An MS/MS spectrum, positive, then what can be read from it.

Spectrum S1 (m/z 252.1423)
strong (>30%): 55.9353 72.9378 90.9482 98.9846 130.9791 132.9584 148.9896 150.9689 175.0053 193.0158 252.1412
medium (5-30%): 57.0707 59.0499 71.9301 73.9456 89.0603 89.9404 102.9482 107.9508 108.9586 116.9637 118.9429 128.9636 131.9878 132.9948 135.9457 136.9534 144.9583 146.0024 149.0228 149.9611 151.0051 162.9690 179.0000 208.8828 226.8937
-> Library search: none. No formula scored well. Fragments with one fitting formula: 59.0499 C3H7O+. RT = 25.9 min

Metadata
Species: Theonella swinhoei
Instrument: Q Exactive
Sample: strain: yellow chemotype; material: whole sponge
Title: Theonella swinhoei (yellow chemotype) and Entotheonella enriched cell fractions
